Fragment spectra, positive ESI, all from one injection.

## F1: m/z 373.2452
Top | 86.097 [C5H12N+]	132.102 [C6H14NO2+]
High | 197.129 [C10H17N2O2+]	196.145 [C10H18N3O+]
Mid | 215.139 [C10H19N2O3+]	355.234 [C17H31N4O4+ (H2O lost)]	84.045 [C4H6NO+]	224.140 [C11H18N3O2+]	214.155 [C10H20N3O2+]	242.150 [C11H20N3O3+]	129.066 [C5H9N2O2+]	83.061 [C4H7N2+]	157.134 [C8H17N2O+]	225.123 [C11H17N2O3+]	87.100
Low | 141.066 [C6H9N2O2+]	243.134 [C11H19N2O4+]	84.081 [C5H10N+]
Best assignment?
Tentatively Gln-Leu-Ile, CCC(C)C(NC(=O)C(CC(C)C)NC(=O)C(N)CCC(N)=O)C(=O)O or a related isomer (C17H32N4O5, [M+H]+). Retention 155 s.

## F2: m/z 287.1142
Top | 287.114 [C14H15N4O3+ (precursor)]
High | 243.088 [C12H11N4O2+ (C2H4O lost)]
Mid | 244.108 [C13H14N3O2+ (HNCO lost)]	173.108 [C11H13N2+]	172.087 [C10H10N3+]
Low | 216.077 [C11H10N3O2+ (C3H5NO lost)]	244.091	200.082 [C11H10N3O+ (C3H5NO2 lost)]	216.113 [C12H14N3O+ (C2HNO2 lost)]	269.104 [C14H13N4O2+ (H2O lost)]	198.103 [C12H12N3+ (C2H3NO3 lost)]	270.088 [C14H12N3O3+ (NH3 lost)]	245.112	189.103 [C11H13N2O+ (C3H2N2O2 lost)]	174.111
Identity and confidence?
[M+H]+ of C14H14N4O3, probably 10-(2-hydroxyethyl)-7,8-dimethylbenzo[g]pteridine-2,4-dione, Cc1cc2nc3c(=O)[nH]c(=O)nc-3n(CCO)c2cc1C. Retention 155 s.
Structure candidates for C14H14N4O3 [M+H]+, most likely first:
  10-(2-hydroxyethyl)-7,8-dimethylbenzo[g]pteridine-2,4-dione, Cc1cc2nc3c(=O)[nH]c(=O)nc-3n(CCO)c2cc1C 76%
  other 24%

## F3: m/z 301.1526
Top | 143.118 [C7H15N2O+]	86.097 [C5H12N+]
High | 301.153 [C15H22N2NaO3+ (precursor)]
Mid | 163.039 [C9H7O3+]	171.113 [C8H15N2O2+]	188.069 [C9H11NNaO2+]	132.102 [C6H14NO2+]
Low | 180.103 [C10H14NO2+]	110.072
Annotation?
Tentatively Phenylalanylisoleucine, CCC(C)C(NC(=O)C(N)Cc1ccccc1)C(=O)O or a related isomer (C15H22N2O3, [M+Na]+). Another ion of the same compound would help confirm this. Retention 157 s.

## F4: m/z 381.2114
Top | 381.211 [C16H30N4NaO5+ (precursor)]	268.127 [C10H19N3NaO4+]
High | 155.043 [C4H8N2NaO3+]
Mid | 86.097 [C5H12N+]	120.081 [C8H10N+]	70.066 [C4H8N+]	84.081 [C5H10N+]	72.081 [C4H10N+]	269.130	269.110 [C10H18N2NaO5+]	129.102 [C6H13N2O+]	222.122 [C9H17N3NaO2+]	116.071 [C5H10NO2+]	121.101 [C9H13+]	164.071 [C9H10NO2+]
Low | 136.076 [C8H10NO+]	182.082 [C9H12NO3+]	107.086 [C8H11+]
Annotation?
Likely formula C16H30N4O5 ([M+Na]+, ion C16H30N4NaO5+). Retention 158 s.

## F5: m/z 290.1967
Top | 104.107 [C5H14NO+]
Mid | 86.097 [C5H12N+]	246.124	194.118 [C11H16NO2+ (C3H12O3 lost)]	244.097	133.102 [C10H13+]	230.175 [C12H24NO3+ (C2H4O2 lost)]	70.066 [C4H8N+]	84.081 [C5H10N+]	219.113	130.066 [C9H8N+]	72.081 [C4H10N+]	131.130	119.016	247.127	226.143 [C12H20NO3+ (C2H8O2 lost)]	174.103	160.075
Identity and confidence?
Ion formula probably C14H28NO5+. Retention 158 s.

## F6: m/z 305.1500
Top | 160.076 [C10H10NO+]
High | 246.076 [C13H12NO4+ (C3H9N lost)]	86.097 [C5H12N+]	287.139 [C16H19N2O3+ (H2O lost)]	180.102 [C10H14NO2+]
Mid | 70.066 [C4H8N+]	161.079	138.092 [C8H12NO+]	132.102 [C6H14NO2+]	72.081 [C4H10N+]	305.150 [C16H21N2O4+ (precursor)]	265.105	247.061	269.128 [C16H17N2O2+ (2 H2O lost)]	90.977	202.087 [C12H12NO2+]	126.092 [C7H12NO+]	289.070
Best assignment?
Ion formula probably C16H21N2O4+. A better scan would help confirm this. Retention 158 s.

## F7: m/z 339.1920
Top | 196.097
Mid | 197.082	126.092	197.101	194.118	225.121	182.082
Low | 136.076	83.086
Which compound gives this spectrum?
By mass alone: 126.092 C7H12NO+. Candidate ion formulas, none certain: C17H27N2O5+ (80% of fragment height). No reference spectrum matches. Retention 158 s.

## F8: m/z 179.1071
Top | 119.086 [C9H11+ (C2H4O2 lost)]
High | 133.102 [C10H13+ (CH2O2 lost)]
Mid | 111.969	91.054 [C7H7+ (C4H8O2 lost)]	179.107 [C11H15O2+ (precursor)]	161.096 [C11H13O+ (H2O lost)]	137.097 [C9H13O+ (C2H2O lost)]	120.089	139.964	117.070 [C9H9+ (C2H6O2 lost)]	89.060
Low | 105.070 [C8H9+ (C3H6O2 lost)]	107.071
What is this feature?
Likely formula C11H14O2 ([M+H]+, ion C11H15O2+). Retention 159 s.

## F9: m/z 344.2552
Top | 86.097 [C5H12N+]	185.165 [C10H21N2O+]
High | 72.081 [C4H10N+]
Mid | 213.160 [C11H21N2O2+]	186.169	187.145 [C9H19N2O2+]	70.065 [C4H8N+]	245.186 [C12H25N2O3+ (C5H9NO lost)]
Low | 87.100	199.181 [C11H23N2O+]
Annotation?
Tentatively Val-Leu-Ile, CCC(C)C(NC(=O)C(CC(C)C)NC(=O)C(N)C(C)C)C(=O)O or a related isomer (C17H33N3O4, [M+H]+). Class: Polypeptides. Retention 159 s.
Structure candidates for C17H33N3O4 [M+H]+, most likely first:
  Val-Ile-Ile, CCC(C)C(NC(=O)C(NC(=O)C(N)C(C)C)C(C)CC)C(=O)O 6%
  Val-Ile-Leu, CCC(C)C(NC(=O)C(N)C(C)C)C(=O)NC(CC(C)C)C(=O)O 4%
  Val-Leu-Ile, CCC(C)C(NC(=O)C(CC(C)C)NC(=O)C(N)C(C)C)C(=O)O 3%
  other 87%

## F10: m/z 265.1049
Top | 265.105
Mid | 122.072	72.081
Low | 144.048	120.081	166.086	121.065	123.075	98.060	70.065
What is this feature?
Candidate ion formulas, none certain: C10H13N6O3+ (89% of fragment height). Top candidate: [M+H]+ of C10H12N6O3. Under C10H13N6O3+: fragments: 122.072 C6H8N3+, 98.060 C5H8NO+, 72.081 C4H10N+, 70.065 C4H8N+. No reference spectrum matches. Retention 160 s.

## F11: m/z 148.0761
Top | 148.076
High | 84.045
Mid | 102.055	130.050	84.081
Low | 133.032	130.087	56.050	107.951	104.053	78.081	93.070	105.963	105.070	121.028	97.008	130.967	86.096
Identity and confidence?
Ion formula probably C9H10NO+. Retention 160 s.

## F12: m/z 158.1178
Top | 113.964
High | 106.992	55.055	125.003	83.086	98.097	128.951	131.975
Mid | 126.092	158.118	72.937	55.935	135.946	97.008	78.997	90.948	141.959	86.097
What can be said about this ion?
Likely formula C8H15NO2 ([M+H]+, ion C8H16NO2+). Some main peaks are unassigned, so the spectrum may be mixed. Retention 161 s.

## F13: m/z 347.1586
Top | 347.158 [C16H24N2NaO5+ (precursor)]
High | 204.064 [C9H11NNaO3+]
Mid | 86.097 [C5H12N+]	70.065 [C4H8N+]	205.067
Low | 180.102 [C10H14NO2+]	148.074 [C7H11NNaO+]	187.144 [C9H19N2O2+]	72.081 [C4H10N+]	84.081 [C5H10N+]	120.081 [C8H10N+]	143.118 [C7H15N2O+]	215.139 [C10H19N2O3+]	110.071	136.076 [C8H10NO+]	259.108 [C14H15N2O3+ (C2H9NaO2 lost)]
Best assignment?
Ion formula probably C16H24N2NaO5+. Another ion of the same compound would help confirm this. Retention 161 s.

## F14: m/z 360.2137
Top | 201.124 [C9H17N2O3+]
High | 86.097 [C5H12N+]
Mid | 229.119 [C10H17N2O4+]	107.049 [C7H7O+]	202.127	132.102 [C6H14NO2+]	183.113 [C9H15N2O2+]	70.065 [C4H8N+]	141.103 [C7H13N2O+]	120.081 [C8H10N+]	156.102 [C8H14NO2+]	72.081 [C4H10N+]
Low | 116.071 [C5H10NO2+]
What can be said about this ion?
Tentatively Asp-Leu-Ile, CCC(C)C(NC(=O)C(CC(C)C)NC(=O)C(N)CC(=O)O)C(=O)O or a related isomer (C16H29N3O6, [M+H]+). Retention 161 s.
Structure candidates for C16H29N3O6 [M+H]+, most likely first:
  Asp-Ile-Ile, CCC(C)C(NC(=O)C(NC(=O)C(N)CC(=O)O)C(C)CC)C(=O)O 11%
  Asp-Leu-Ile, CCC(C)C(NC(=O)C(CC(C)C)NC(=O)C(N)CC(=O)O)C(=O)O 8%
  Asp-Leu-Leu, CC(C)CC(NC(=O)C(CC(C)C)NC(=O)C(N)CC(=O)O)C(=O)O 7%
  Asp-Ile-Leu, CCC(C)C(NC(=O)C(N)CC(=O)O)C(=O)NC(CC(C)C)C(=O)O 7%
  other 67%

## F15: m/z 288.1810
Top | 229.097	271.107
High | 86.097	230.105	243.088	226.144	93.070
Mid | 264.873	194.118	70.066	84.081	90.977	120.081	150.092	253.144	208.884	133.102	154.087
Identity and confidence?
Ion formula probably C14H26NO5+. The call may need more than this one scan. Retention 162 s.

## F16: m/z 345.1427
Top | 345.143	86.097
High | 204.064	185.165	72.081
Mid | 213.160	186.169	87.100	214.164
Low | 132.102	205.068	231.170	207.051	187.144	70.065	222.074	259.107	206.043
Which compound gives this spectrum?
By mass alone: 132.102 C6H14NO2+, 86.097 C5H12N+, 72.081 C4H10N+, 70.065 C4H8N+. Candidate ion formulas, none certain: C16H22N2NaO5+ (73% of fragment height). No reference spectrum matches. Retention 162 s.

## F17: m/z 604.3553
Top | 89.060 [C4H9O2+]
High | 133.086 [C6H13O3+]	87.044 [C4H7O2+]	86.097	99.044 [C5H7O2+]	70.066
Mid | 84.081	155.071 [C8H11O3+]	111.044 [C6H7O2+]	120.081	72.081	83.049 [C5H7O+]	201.124	69.034 [C4H5O+]	125.060 [C7H9O2+]	136.076	129.103	110.072
Best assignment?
Ion formula probably C26H54NO14+. Retention 163 s.

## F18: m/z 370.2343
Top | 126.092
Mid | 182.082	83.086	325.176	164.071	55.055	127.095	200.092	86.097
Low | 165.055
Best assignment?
Mass differences fit C2H7N to 325.176. Candidate ion formulas, none certain: C18H32N3O5+ (86% of fragment height). Top candidate: [M+H]+ of C18H31N3O5. Under C18H32N3O5+: assigned ions: 325.176 C16H25N2O5+, 200.092 C9H14NO4+, 182.082 C9H12NO3+, 165.055 C9H9O3+, 164.071 C9H10NO2+, 126.092 C7H12NO+, 86.097 C5H12N+, 83.086 C6H11+, 55.055 C4H7+. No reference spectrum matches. Retention 164 s.

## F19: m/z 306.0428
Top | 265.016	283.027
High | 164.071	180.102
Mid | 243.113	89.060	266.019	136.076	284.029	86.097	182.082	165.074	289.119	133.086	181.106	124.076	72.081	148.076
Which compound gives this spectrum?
By mass alone: 136.076 C8H10NO+, 89.060 C4H9O2+, 86.097 C5H12N+, 72.081 C4H10N+. No confident formula. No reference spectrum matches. Retention 166 s.

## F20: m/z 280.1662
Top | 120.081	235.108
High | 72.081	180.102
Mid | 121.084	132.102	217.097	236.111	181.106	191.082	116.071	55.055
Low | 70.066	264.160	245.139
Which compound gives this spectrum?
Mass differences fit C2H7N to 235.108. Candidate ion formulas, none certain: C14H22N3O3+ (83% of fragment height). Top candidate: [M+H]+ of C14H21N3O3. Under C14H22N3O3+: fragment formulas: 235.108 C12H15N2O3+, 217.097 C12H13N2O2+, 191.082 C10H11N2O2+, 180.102 C10H14NO2+, 132.102 C6H14NO2+, 120.081 C8H10N+, 116.071 C5H10NO2+, 72.081 C4H10N+, 70.066 C4H8N+, 55.055 C4H7+. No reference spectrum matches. Retention 166 s.

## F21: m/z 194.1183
Top | 194.118 [C11H16NO2+ (precursor)]	138.128 [C9H16N+ (C2O2 lost)]
High | 124.112 [C8H14N+ (C3H2O2 lost)]	166.123 [C10H16NO+ (CO lost)]	152.107 [C9H14NO+ (C2H2O lost)]	97.101 [C7H13+ (C4H3NO2 lost)]
Mid | 55.055 [C4H7+]	98.060 [C5H8NO+ (C6H8O lost)]	69.070 [C5H9+]	133.102 [C10H13+ (CH3NO2 lost)]	149.060 [C9H9O2+ (C2H7N lost)]	135.044 [C8H7O2+ (C3H9N lost)]	139.132	107.086 [C8H11+ (C3H5NO2 lost)]	124.076 [C7H10NO+ (C4H6O lost)]
Low | 126.128	110.060 [C6H8NO+ (C5H8O lost)]	93.070 [C7H9+]
What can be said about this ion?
Ion formula probably C11H16NO2+. A better scan would help confirm this. Retention 166 s.

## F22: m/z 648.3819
Top | 89.060 [C4H9O2+]
High | 133.086 [C6H13O3+]	87.044 [C4H7O2+]	155.071 [C8H11O3+]
Mid | 99.044 [C5H7O2+]	86.097	111.044 [C6H7O2+]	70.065	69.034 [C4H5O+]	84.081	83.049 [C5H7O+]	120.081	173.081 [C8H13O4+]	72.081	177.112 [C8H17O4+]	129.102	125.060 [C7H9O2+]
Low | 116.071
Which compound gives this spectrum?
Likely formula C28H54O15 ([M+NH4]+, ion C28H58NO15+). Retention 166 s.

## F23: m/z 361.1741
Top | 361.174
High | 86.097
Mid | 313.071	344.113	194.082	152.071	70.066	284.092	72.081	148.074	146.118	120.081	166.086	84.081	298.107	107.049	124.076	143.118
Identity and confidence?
By mass alone: 152.071 C8H10NO2+, 146.118 C7H16NO2+, 143.118 C7H15N2O+, 124.076 C7H10NO+, 120.081 C8H10N+, 107.049 C7H7O+, 86.097 C5H12N+, 84.081 C5H10N+, 72.081 C4H10N+, 70.066 C4H8N+. No confident formula. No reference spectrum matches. Retention 167 s.

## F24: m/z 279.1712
Top | 120.081 [C8H10N+]
High | 72.081 [C4H10N+]	180.102 [C10H14NO2+ (C5H9NO lost)]
Mid | 132.102 [C6H14NO2+]	235.108 [C12H15N2O3+ (C3H8 lost)]	121.084	279.170 [C15H23N2O3+ (precursor)]
Low | 219.149 [C13H19N2O+ (C2H4O2 lost)]
Identity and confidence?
Likely formula C15H22N2O3 ([M+H]+, ion C15H23N2O3+). Retention 167 s.
Structure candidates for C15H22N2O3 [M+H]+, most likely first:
  COC(=O)C(Cc1ccccc1)NC(=O)C(N)C(C)C 20%
  other 80%

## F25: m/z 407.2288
Top | 86.097 [C5H12N+]	120.081 [C8H10N+]
High | 132.102 [C6H14NO2+]	166.087 [C9H12NO2+]	231.113 [C13H15N2O2+]
Mid | 197.129 [C10H17N2O2+]	196.145 [C10H18N3O+]	215.139 [C10H19N2O3+]	249.124 [C13H17N2O3+]	70.065 [C4H8N+]	84.045 [C4H6NO+]	243.134 [C11H19N2O4+]	136.076 [C8H10NO+]	389.220 [C20H29N4O4+ (H2O lost)]	83.061 [C4H7N2+]	214.156 [C10H20N3O2+]	224.140 [C11H18N3O2+]	102.055 [C4H8NO2+]
What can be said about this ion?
Tentatively Gln-Leu-Phe, CC(C)CC(NC(=O)C(N)CCC(N)=O)C(=O)NC(Cc1ccccc1)C(=O)O or a related isomer (C20H30N4O5, [M+H]+). Retention 167 s.

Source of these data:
Sample origin: Homo sapiens
Mass spectrometer: Q Exactive
Extract: methanol-water (1:1)
Material form: aqueous
Method: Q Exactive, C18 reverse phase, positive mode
Treatment: omnivore diet
Material: feces
Study: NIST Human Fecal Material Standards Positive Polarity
